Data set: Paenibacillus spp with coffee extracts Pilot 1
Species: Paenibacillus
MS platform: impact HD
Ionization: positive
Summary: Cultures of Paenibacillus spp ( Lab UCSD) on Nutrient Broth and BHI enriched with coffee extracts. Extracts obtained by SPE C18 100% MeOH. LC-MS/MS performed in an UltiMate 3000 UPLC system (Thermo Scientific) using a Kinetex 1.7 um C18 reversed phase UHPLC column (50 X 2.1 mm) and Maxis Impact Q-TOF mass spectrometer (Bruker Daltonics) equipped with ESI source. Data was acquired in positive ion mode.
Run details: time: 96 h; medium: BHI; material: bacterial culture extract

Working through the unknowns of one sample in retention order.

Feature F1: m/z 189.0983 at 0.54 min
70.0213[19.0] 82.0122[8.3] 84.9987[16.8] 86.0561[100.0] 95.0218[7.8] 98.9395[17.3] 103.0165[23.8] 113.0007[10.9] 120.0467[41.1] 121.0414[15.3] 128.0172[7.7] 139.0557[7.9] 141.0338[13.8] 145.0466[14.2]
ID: Unknown.

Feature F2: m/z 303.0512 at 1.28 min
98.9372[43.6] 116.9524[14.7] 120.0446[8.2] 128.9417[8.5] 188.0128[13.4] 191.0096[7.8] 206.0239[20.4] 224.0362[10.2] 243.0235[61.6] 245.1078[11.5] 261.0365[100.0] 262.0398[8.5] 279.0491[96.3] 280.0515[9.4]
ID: Ion formula probably C15H11O7+. Much of the strong signal is not assigned to this ion.

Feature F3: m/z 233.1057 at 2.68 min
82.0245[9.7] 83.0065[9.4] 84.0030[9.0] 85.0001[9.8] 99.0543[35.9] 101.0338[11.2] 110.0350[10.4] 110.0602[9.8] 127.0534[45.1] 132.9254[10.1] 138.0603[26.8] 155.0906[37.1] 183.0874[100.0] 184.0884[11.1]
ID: By mass alone: 110.0602 C6H8NO+, 101.0338 C3H5N2O2+.

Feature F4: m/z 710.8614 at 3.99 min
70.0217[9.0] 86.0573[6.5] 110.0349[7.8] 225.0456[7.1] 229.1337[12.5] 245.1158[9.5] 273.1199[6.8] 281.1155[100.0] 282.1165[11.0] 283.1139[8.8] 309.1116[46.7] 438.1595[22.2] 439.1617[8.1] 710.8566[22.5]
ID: By mass alone: 110.0349 C4H4N3O+.
